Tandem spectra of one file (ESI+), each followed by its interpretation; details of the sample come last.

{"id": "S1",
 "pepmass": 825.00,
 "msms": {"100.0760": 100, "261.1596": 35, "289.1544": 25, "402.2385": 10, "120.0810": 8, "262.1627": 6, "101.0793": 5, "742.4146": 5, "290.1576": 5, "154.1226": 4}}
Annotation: By mass alone: 120.0810 C8H10N+, 100.0760 C5H10NO+. Eluted at 7.6 min.

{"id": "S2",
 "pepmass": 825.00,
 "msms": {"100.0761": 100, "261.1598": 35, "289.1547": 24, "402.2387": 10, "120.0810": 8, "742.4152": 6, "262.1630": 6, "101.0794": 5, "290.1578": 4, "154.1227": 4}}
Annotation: By mass alone: 120.0810 C8H10N+, 100.0761 C5H10NO+. Eluted at 7.6 min.

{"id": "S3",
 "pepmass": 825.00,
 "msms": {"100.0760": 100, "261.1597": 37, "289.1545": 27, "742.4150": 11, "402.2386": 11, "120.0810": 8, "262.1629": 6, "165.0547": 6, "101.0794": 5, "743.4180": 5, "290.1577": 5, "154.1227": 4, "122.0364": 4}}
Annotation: By mass alone: 120.0810 C8H10N+, 100.0760 C5H10NO+. Eluted at 7.6 min.

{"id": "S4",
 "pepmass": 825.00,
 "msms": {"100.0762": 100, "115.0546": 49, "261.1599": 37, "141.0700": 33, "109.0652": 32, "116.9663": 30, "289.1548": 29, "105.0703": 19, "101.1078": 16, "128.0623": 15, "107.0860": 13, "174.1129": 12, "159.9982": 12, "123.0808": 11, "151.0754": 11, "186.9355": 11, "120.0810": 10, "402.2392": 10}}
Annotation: By mass alone: 174.1129 C8H16NO3+, 141.0700 C11H9+, 123.0808 C8H11O+, 120.0810 C8H10N+, 115.0546 C9H7+, 109.0652 C7H9O+, 107.0860 C8H11+, 105.0703 C8H9+, 101.1078 C5H13N2+, 100.0762 C5H10NO+. Eluted at 7.6 min.

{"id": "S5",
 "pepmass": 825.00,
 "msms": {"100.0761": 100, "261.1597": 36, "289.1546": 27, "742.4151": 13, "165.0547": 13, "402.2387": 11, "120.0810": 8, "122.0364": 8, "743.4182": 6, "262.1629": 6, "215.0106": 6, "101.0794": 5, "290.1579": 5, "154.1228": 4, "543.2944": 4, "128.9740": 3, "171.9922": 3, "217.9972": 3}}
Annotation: By mass alone: 120.0810 C8H10N+, 100.0761 C5H10NO+. Eluted at 7.6 min.

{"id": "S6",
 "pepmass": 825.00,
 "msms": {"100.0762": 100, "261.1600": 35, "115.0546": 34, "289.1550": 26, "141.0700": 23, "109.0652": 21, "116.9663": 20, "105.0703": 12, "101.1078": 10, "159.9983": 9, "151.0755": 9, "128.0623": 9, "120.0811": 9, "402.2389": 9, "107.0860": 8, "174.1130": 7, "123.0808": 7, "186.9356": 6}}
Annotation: By mass alone: 174.1130 C8H16NO3+, 141.0700 C11H9+, 123.0808 C8H11O+, 120.0811 C8H10N+, 115.0546 C9H7+, 109.0652 C7H9O+, 107.0860 C8H11+, 105.0703 C8H9+, 101.1078 C5H13N2+, 100.0762 C5H10NO+. Eluted at 7.5 min.

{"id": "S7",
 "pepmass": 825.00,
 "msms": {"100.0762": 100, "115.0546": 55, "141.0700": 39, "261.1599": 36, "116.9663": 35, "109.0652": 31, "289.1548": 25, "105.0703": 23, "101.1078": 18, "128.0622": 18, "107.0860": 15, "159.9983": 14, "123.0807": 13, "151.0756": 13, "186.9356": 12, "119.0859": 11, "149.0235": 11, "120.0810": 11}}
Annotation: By mass alone: 141.0700 C11H9+, 123.0807 C8H11O+, 120.0810 C8H10N+, 119.0859 C9H11+, 115.0546 C9H7+, 109.0652 C7H9O+, 107.0860 C8H11+, 105.0703 C8H9+, 101.1078 C5H13N2+, 100.0762 C5H10NO+. Eluted at 7.6 min.

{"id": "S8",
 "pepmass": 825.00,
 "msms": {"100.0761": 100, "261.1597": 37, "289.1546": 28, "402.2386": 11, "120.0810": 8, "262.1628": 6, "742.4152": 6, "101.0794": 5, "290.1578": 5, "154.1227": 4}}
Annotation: By mass alone: 120.0810 C8H10N+, 100.0761 C5H10NO+. Eluted at 7.6 min.

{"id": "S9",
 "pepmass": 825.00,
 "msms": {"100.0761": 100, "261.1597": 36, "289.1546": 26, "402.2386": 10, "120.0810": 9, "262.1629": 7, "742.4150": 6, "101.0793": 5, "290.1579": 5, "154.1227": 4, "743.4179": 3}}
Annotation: By mass alone: 120.0810 C8H10N+, 100.0761 C5H10NO+. Eluted at 7.6 min.

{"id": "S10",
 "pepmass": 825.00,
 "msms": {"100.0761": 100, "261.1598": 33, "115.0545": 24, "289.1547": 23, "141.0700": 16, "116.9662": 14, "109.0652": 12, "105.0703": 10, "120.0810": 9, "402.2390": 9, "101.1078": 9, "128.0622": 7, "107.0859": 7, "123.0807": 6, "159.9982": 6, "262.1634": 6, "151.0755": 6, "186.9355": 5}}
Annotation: By mass alone: 141.0700 C11H9+, 123.0807 C8H11O+, 120.0810 C8H10N+, 115.0545 C9H7+, 109.0652 C7H9O+, 107.0859 C8H11+, 105.0703 C8H9+, 101.1078 C5H13N2+, 100.0761 C5H10NO+. Eluted at 7.6 min.

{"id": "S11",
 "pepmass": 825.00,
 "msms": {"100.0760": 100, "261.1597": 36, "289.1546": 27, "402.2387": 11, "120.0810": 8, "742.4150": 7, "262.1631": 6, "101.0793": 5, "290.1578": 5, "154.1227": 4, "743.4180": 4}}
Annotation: By mass alone: 120.0810 C8H10N+, 100.0760 C5H10NO+. Eluted at 7.6 min.

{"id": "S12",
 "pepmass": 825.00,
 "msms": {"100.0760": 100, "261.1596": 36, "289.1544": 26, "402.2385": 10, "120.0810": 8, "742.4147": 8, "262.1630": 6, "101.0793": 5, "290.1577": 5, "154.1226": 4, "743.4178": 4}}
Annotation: By mass alone: 120.0810 C8H10N+, 100.0760 C5H10NO+. Eluted at 7.6 min.

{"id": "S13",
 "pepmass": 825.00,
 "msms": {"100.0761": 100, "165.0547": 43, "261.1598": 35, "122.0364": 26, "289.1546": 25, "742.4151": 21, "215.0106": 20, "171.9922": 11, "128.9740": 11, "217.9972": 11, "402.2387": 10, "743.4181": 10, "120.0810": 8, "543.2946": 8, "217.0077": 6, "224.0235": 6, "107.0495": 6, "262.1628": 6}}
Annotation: By mass alone: 120.0810 C8H10N+, 107.0495 C7H7O+, 100.0761 C5H10NO+. Eluted at 7.7 min.

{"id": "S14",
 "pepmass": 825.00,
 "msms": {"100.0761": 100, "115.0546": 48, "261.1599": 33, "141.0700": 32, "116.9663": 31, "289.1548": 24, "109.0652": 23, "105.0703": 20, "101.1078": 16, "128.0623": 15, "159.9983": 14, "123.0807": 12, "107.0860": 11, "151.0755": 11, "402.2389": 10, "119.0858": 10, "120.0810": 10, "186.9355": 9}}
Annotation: By mass alone: 141.0700 C11H9+, 123.0807 C8H11O+, 120.0810 C8H10N+, 119.0858 C9H11+, 115.0546 C9H7+, 109.0652 C7H9O+, 107.0860 C8H11+, 105.0703 C8H9+, 101.1078 C5H13N2+, 100.0761 C5H10NO+. Eluted at 7.6 min.

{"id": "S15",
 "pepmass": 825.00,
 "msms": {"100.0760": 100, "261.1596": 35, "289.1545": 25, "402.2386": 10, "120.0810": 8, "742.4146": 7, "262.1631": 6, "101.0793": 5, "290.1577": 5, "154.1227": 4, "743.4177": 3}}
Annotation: By mass alone: 120.0810 C8H10N+, 100.0760 C5H10NO+. Eluted at 7.6 min.

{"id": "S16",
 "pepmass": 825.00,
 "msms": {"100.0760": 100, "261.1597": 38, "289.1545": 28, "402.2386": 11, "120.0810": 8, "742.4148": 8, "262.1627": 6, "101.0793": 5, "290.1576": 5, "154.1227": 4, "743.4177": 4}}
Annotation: By mass alone: 120.0810 C8H10N+, 100.0760 C5H10NO+. Eluted at 7.6 min.

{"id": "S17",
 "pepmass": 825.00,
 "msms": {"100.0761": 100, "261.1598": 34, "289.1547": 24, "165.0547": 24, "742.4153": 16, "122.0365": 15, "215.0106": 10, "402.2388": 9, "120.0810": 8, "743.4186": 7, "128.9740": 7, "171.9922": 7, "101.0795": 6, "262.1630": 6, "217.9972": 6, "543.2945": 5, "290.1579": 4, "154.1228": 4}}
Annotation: By mass alone: 120.0810 C8H10N+, 100.0761 C5H10NO+. Eluted at 7.6 min.

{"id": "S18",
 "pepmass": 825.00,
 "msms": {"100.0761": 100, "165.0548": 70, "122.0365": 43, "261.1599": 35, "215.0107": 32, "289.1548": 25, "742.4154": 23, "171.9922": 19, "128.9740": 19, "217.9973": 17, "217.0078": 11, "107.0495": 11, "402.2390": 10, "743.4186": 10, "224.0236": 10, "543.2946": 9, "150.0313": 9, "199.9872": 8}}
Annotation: By mass alone: 107.0495 C7H7O+, 100.0761 C5H10NO+. Eluted at 7.7 min.

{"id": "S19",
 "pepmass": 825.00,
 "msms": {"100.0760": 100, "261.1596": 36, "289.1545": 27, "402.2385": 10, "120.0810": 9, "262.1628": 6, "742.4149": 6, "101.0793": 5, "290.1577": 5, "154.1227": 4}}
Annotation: By mass alone: 120.0810 C8H10N+, 100.0760 C5H10NO+. Eluted at 7.6 min.

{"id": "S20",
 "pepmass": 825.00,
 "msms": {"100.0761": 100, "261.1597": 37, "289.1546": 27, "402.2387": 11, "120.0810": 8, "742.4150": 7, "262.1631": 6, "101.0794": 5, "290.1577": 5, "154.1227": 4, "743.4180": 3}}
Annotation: By mass alone: 120.0810 C8H10N+, 100.0761 C5H10NO+. Eluted at 7.6 min.

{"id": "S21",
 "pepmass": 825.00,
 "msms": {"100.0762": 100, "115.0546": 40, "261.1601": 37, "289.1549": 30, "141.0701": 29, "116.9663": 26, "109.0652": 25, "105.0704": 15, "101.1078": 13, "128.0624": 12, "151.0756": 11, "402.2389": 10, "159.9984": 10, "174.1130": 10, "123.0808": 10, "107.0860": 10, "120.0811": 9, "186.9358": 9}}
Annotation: By mass alone: 174.1130 C8H16NO3+, 141.0701 C11H9+, 123.0808 C8H11O+, 120.0811 C8H10N+, 115.0546 C9H7+, 109.0652 C7H9O+, 107.0860 C8H11+, 105.0704 C8H9+, 101.1078 C5H13N2+, 100.0762 C5H10NO+. Eluted at 7.5 min.

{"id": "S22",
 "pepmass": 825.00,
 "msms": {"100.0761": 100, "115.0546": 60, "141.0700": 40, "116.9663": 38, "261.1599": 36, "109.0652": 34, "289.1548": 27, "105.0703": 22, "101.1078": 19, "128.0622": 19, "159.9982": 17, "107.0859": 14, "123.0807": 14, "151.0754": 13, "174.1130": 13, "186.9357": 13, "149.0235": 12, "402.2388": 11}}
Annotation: By mass alone: 174.1130 C8H16NO3+, 141.0700 C11H9+, 123.0807 C8H11O+, 115.0546 C9H7+, 109.0652 C7H9O+, 107.0859 C8H11+, 105.0703 C8H9+, 101.1078 C5H13N2+, 100.0761 C5H10NO+. Eluted at 7.6 min.

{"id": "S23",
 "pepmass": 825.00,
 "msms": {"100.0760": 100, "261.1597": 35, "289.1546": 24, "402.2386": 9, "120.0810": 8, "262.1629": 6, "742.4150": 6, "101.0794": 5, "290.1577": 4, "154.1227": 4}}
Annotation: By mass alone: 120.0810 C8H10N+, 100.0760 C5H10NO+. Eluted at 7.6 min.

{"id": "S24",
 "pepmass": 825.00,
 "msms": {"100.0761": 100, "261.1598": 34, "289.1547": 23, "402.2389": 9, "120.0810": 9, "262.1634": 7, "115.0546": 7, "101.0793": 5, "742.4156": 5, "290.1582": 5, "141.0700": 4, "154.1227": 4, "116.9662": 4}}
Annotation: By mass alone: 120.0810 C8H10N+, 115.0546 C9H7+, 100.0761 C5H10NO+. Eluted at 7.6 min.

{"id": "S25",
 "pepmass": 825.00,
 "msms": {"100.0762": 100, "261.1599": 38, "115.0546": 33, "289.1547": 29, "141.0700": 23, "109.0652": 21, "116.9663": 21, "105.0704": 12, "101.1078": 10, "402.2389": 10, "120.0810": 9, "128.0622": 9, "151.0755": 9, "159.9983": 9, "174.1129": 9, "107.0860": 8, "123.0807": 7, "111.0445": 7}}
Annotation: By mass alone: 174.1129 C8H16NO3+, 141.0700 C11H9+, 123.0807 C8H11O+, 120.0810 C8H10N+, 115.0546 C9H7+, 111.0445 C6H7O2+, 109.0652 C7H9O+, 107.0860 C8H11+, 105.0704 C8H9+, 101.1078 C5H13N2+, 100.0762 C5H10NO+. Eluted at 7.5 min.

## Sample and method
Mass spectrometer: Q Exactive HF
Preparation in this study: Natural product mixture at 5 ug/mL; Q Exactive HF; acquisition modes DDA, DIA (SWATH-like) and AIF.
This injection: material: mixture of natural product standards; run type: standard; dose: 5 ug/mL; method: all-ion fragmentation (AIF), Q Exactive HF
Study: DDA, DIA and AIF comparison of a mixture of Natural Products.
